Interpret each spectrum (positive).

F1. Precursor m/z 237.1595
89.061:2 98.060:2[C5H8NO+ (C8H13NO lost)] 103.076:1[C5H11O2+ (C8H10N2 lost)] 110.098:1[C7H12N+ (C6H9NO2 lost)] 126.093:1[C7H12NO+ (C6H9NO lost)] 133.088:1 140.109:1[C8H14NO+ (C5H7NO lost)] 150.093:1[C9H12NO+ (C4H9NO lost)] 151.086:1[C8H11N2O+ (C5H10O lost)] 164.109:1 166.086:2[C9H12NO2+ (C4H9N lost)] 177.068:1 193.099:1[C10H13N2O2+ (C3H8 lost)] 203.938:1 208.120:4 213.926:3 219.113:1 237.159:100[C13H21N2O2+ precursor]
Assignment: Best ion formula, uncertain: C13H21N2O2+. A better scan would help confirm this. RT 2.0 min.

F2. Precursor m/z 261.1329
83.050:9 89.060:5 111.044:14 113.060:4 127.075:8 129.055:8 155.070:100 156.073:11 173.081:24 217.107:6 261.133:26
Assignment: Likely magnesium adduct ion: MgC12H19N3O2+. RT 2.1 min.

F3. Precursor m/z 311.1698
83.086:19[C6H11+] 87.045:20[C4H7O2+] 89.060:97[C4H9O2+] 90.064:7 99.046:8[C5H7O2+] 103.040:23[C4H7O3+] 103.076:42[C5H11O2+] 117.055:27[C5H9O3+ (C8H18O5 lost)] 123.092:35 131.072:6[C6H11O3+ (C7H16O5 lost)] 133.088:58 149.071:20 161.083:9[C7H13O4+ (C6H14O4 lost)] 167.081:100 177.115:7 193.100:6 249.160:11 283.180:9
Assignment: Best ion formula, uncertain: C13H27O8+. RT 2.1 min.

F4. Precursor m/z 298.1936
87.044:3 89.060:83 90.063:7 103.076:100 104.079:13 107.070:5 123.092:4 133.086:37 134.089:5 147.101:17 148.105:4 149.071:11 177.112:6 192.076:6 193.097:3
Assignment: C13H29O7+; most likely C13H28O7 as [M+H]+. No structure assigned. What was isolated is the M+1 isotope of that ion. RT 2.1 min.

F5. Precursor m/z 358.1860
89.060:9 103.076:7[C5H11O2+] 122.084:16 123.092:86[C7H11N2+] 124.096:4 133.088:5 149.071:50[C8H9N2O+] 149.107:15[C9H13N2+] 150.076:6 166.097:29[C8H12N3O+ (C10H12N2O2 lost)] 167.118:100[C9H15N2O+ (C9H9N3O2 lost)] 168.121:13 175.089:10 192.079:4 193.100:21[C15H13+ (C3H11N5O3 lost)] 314.160:19[C16H20N5O2+ (C2H4O lost)] 315.182:9[C17H23N4O2+ (HNCO lost)] 358.186:18[C18H24N5O3+ precursor]
Assignment: C18H24N5O3+; most likely C18H23N5O3 as [M+H]+. No structure assigned. RT 2.1 min.

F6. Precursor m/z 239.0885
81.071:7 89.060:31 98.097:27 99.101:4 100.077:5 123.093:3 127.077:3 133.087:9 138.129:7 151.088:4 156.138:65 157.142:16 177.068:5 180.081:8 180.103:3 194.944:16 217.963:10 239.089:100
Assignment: The ion is C10H16NaO5+. This ion alone may not settle the call. RT 2.1 min.

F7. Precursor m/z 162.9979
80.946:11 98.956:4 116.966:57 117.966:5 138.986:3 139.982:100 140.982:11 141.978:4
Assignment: Likely inorganic or metal-containing ion. RT 2.1 min.

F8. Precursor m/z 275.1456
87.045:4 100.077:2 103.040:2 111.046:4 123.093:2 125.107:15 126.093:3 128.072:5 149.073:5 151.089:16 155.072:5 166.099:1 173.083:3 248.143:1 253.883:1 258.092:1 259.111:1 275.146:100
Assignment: The ion is C11H24NaO6+. This ion alone may not settle the call. RT 2.2 min.

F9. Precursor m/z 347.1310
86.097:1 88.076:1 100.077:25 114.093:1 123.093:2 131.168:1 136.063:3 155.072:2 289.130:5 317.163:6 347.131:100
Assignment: The ion is C13H24NaO9+. This ion alone may not settle the call. RT 2.2 min.

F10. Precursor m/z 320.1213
87.045:1[C4H7O2+] 129.054:1 129.103:1[C6H13N2O+ (C7H6NNaO4 lost)] 188.080:2[C8H11N3NaO+ (C5H8O4 lost)] 214.059:2[C9H9N3NaO2+ (C4H10O3 lost)] 232.073:3[C11H10N3O3+ (C2H9NaO2 lost)] 246.038:1[C10H9NNaO5+ (C3H10N2 lost)] 303.095:5[C13H16N2NaO5+ (NH3 lost)] 320.121:100[C13H19N3NaO5+ precursor]
Assignment: Best ion formula, uncertain: C13H19N3NaO5+. RT 2.2 min.

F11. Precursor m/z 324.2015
87.045:6[C4H7O2+] 88.076:8 89.060:9[C4H9O2+] 100.076:100 133.086:7 149.073:4 155.072:5 173.081:8[C8H13O4+ (C6H17NO3 lost)] 217.110:9 218.114:4 226.071:3 261.137:4
Assignment: The ion is C14H30NO7+. A better scan would help confirm this. RT 2.2 min.

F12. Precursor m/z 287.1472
90.978:2[C3NaO2+ (C10H20N4 lost)] 114.092:3[C6H12NO+ (C7H8N3NaO lost)] 140.073:2[C7H10NO2+ (C6H10N3Na lost)] 145.076:2 158.120:5 179.002:2 189.066:2[C10H9N2O2+ (C3H11N2Na lost)] 214.058:31[C9H9N3NaO2+ (C4H11N lost)] 215.063:4 270.126:2 287.147:100[C13H20N4NaO2+ precursor]
Assignment: Best ion formula, uncertain: C13H20N4NaO2+. This ion alone may not settle the call. RT 2.2 min.

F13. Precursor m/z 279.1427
83.050:5[C5H7O+ (C7H16O6 lost)] 86.098:4 88.076:10 89.060:15[C4H9O2+ (C8H14O5 lost)] 101.060:8[C5H9O2+ (C7H14O5 lost)] 111.046:17[C6H7O2+ (C6H16O5 lost)] 125.107:9 129.055:10[C6H9O3+ (C6H14O4 lost)] 149.023:17[C8H5O3+ (C4H18O4 lost)] 151.096:15[C6H15O4+ (C6H8O3 lost)] 155.070:53 156.074:6 173.081:100[C8H13O4+ (C4H10O3 lost)] 174.084:10 217.107:6[C10H17O5+ (C2H6O2 lost)] 219.076:9 261.133:32[C12H21O6+ (H2O lost)] 262.137:5
Assignment: [M+H]+ of C12H22O7; a weak lead is O=C(CCCCC(=O)OCCOCCO)OCCO or something close to it. Class: Fatty Acyls. RT 2.2 min.
Ranked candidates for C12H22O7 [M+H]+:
  O=C(CCCCC(=O)OCCOCCO)OCCO (27%)
  6-[2-[2-(2-hydroxyethoxy)ethoxy]ethoxy]-6-oxohexanoic acid, O=C(O)CCCCC(=O)OCCOCCOCCO (3%)
  something else (70%)

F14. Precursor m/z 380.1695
86.098:1[C5H12N+] 188.082:3[C10H10N3O+ (C8H13N2NaO2 lost)] 189.087:1 189.102:3 214.058:8[C9H9N3NaO2+ (C9H14N2O lost)] 215.063:1 363.145:3[C18H20N4NaO3+ (NH3 lost)] 380.170:100[C18H23N5NaO3+ precursor]
Assignment: C18H23N5NaO3+; most likely C18H23N5O3 as [M+Na]+. No structure assigned. This ion alone may not settle the call. RT 2.2 min.

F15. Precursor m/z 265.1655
75.101:22 83.087:3[C6H11+ (C7H10N4O2 lost)] 84.046:3[C4H6NO+ (C9H15N3O lost)] 88.076:4[C4H10NO+ (C9H11N3O lost)] 89.061:4 100.076:59[C5H10NO+ (C8H11N3O lost)] 101.080:3 102.056:4[C4H8NO2+ (C9H13N3 lost)] 103.076:13[C5H11O2+ (C8H10N4 lost)] 149.073:5[C8H9N2O+ (C5H12N2O lost)] 167.081:7[C8H11N2O2+ (C5H10N2 lost)] 175.050:4 184.133:7[C10H18NO2+ (C3H3N3 lost)] 192.076:8[C9H10N3O2+ (C4H11N lost)] 220.108:4[C11H14N3O2+ (C2H7N lost)] 248.139:36[C13H18N3O2+ (NH3 lost)] 249.142:6 265.165:100[C13H21N4O2+ precursor]
Assignment: C13H21N4O2+; most likely C13H20N4O2 as [M+H]+. No structure assigned. Class: Benzene and substituted derivatives. RT 2.2 min.

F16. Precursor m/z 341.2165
87.045:3 89.060:90[C4H9O2+] 90.063:4 103.076:100[C5H11O2+] 104.079:7 133.086:44 134.089:4 147.101:26[C7H15O3+ (C8H18O5 lost)] 177.112:9[C8H17O4+ (C7H16O4 lost)]
Assignment: [M+H]+ of C15H32O8; a weak lead is COCCOCCOCCOCCOCCOCCOCCO or something close to it. Class: Organooxygen compounds. RT 2.2 min.
Ranked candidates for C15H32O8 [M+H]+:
  COCCOCCOCCOCCOCCOCCOCCO (41%)
  something else (59%)

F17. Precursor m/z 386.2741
87.045:4 89.060:69[C4H9O2+] 90.063:3 103.039:3 103.076:100[C5H11O2+] 104.079:6 133.086:68 134.089:5 147.101:57[C7H15O3+] 148.105:4 177.112:27[C8H17O4+] 191.128:3 221.138:4 239.149:4 297.191:5[C13H29O7+ (C4H11NO lost)] 341.216:88[C15H33O8+ (C2H7N lost)] 342.220:16 386.274:59[C17H40NO8+ precursor]
Assignment: Best ion formula, uncertain: C17H40NO8+. RT 2.2 min.

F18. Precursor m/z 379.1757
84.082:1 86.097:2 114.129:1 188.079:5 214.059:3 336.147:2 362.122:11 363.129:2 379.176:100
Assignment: Low-mass fragments fit 114.129 C7H16N+, 86.097 C5H12N+, 84.082 C5H10N+. Formula: undetermined. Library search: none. RT 2.3 min.

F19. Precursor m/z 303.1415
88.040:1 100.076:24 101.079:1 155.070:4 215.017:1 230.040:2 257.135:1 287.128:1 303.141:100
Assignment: The ion is C12H24NaO7+. This ion alone may not settle the call. RT 2.3 min.

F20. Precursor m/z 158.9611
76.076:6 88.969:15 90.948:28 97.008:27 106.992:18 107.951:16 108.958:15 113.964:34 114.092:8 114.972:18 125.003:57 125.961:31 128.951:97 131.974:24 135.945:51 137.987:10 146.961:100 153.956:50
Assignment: Likely inorganic or metal-containing ion. RT 2.3 min.

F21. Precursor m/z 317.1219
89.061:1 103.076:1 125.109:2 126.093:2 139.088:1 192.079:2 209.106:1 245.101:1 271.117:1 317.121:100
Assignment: Best ion formula, uncertain: C12H22NaO8+. A better scan would help confirm this. RT 2.3 min.

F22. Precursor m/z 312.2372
87.045:12[C4H7O2+] 89.060:71[C4H9O2+] 103.076:91[C5H11O2+] 117.056:16[C5H9O3+ (C9H25NO3 lost)] 123.092:100 124.096:5 133.086:67 147.102:17[C7H15O3+ (C7H19NO3 lost)] 149.071:17 165.103:8 165.114:15[C7H17O4+ (C7H17NO2 lost)] 177.112:12 193.097:27 209.141:5 239.149:56[C10H23O6+ (C4H11N lost)] 240.153:6 267.144:14 297.190:28
Assignment: Best ion formula, uncertain: C14H34NO6+. The call may need more than this one scan. RT 2.3 min.

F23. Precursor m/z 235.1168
83.050:6[C5H7O+ (C5H12O5 lost)] 87.045:6[C4H7O2+ (C6H12O4 lost)] 89.060:14[C4H9O2+ (C6H10O4 lost)] 101.060:13[C5H9O2+ (C5H10O4 lost)] 111.044:39[C6H7O2+ (C4H12O4 lost)] 126.128:17 129.055:20[C6H9O3+ (C4H10O3 lost)] 138.129:6 155.070:57 156.073:9 173.081:75[C8H13O4+ (C2H6O2 lost)] 174.084:17 193.100:9 199.096:8[C10H15O4+ (2 H2O lost)] 213.922:17 217.107:100[C10H17O5+ (H2O lost)] 218.114:28 219.116:6
Assignment: [M+H]+ of C10H18O6; a weak lead is 6-[2-(2-hydroxyethoxy)ethoxy]-6-oxohexanoic acid, O=C(O)CCCCC(=O)OCCOCCO or something close to it. RT 2.3 min.
Ranked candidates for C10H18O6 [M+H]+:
  6-[2-(2-hydroxyethoxy)ethoxy]-6-oxohexanoic acid, O=C(O)CCCCC(=O)OCCOCCO (50%)
  bis(2-hydroxyethyl) hexanedioate, O=C(CCCCC(=O)OCCO)OCCO (18%)
  something else (32%)

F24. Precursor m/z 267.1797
83.087:4 87.045:16[C4H7O2+ (C8H20O4 lost)] 89.060:15[C4H9O2+ (C8H18O4 lost)] 101.060:9[C5H9O2+ (C7H18O4 lost)] 103.076:100[C5H11O2+ (C7H16O4 lost)] 104.079:8 117.056:5[C5H9O3+ (C7H18O3 lost)] 133.088:7 147.102:14[C7H15O3+ (C5H12O3 lost)] 149.072:3 167.081:7 193.097:16 244.890:3 245.047:5
Assignment: [M+H]+ of C12H26O6; best candidate, uncertain: 2,5,8,11,14,17-Hexaoxaoctadecane, COCCOCCOCCOCCOCCOC. Class: Organooxygen compounds. RT 2.3 min.
Ranked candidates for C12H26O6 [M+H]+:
  2,5,8,11,14,17-Hexaoxaoctadecane, COCCOCCOCCOCCOCCOC (69%)
  something else (31%)

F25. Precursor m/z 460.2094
76.023:13[C2H6NS+] 89.060:39[C4H9O2+] 93.070:30[C7H9+] 95.087:9[C7H11+] 107.086:42[C8H11+] 116.017:16[C4H6NOS+] 130.052:7[C5H8NO3+] 133.088:25 135.117:100[C10H15+] 136.122:10 140.070:47[C7H10NO2+] 144.013:15 151.113:7[C10H15O+] 153.129:17[C10H17O+] 162.022:68[C5H8NO3S+] 179.051:29[C13H7O+] 228.145:14 313.164:10[C16H25O6+ (C4H9N3OS lost)]
Assignment: C20H34N3O7S+; most likely C20H33N3O7S as [M+H]+. No structure assigned. Class: Carboxylic acids and derivatives. RT 2.3 min.

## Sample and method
Species: Homo sapiens
Acquired on: Q Exactive
Preparation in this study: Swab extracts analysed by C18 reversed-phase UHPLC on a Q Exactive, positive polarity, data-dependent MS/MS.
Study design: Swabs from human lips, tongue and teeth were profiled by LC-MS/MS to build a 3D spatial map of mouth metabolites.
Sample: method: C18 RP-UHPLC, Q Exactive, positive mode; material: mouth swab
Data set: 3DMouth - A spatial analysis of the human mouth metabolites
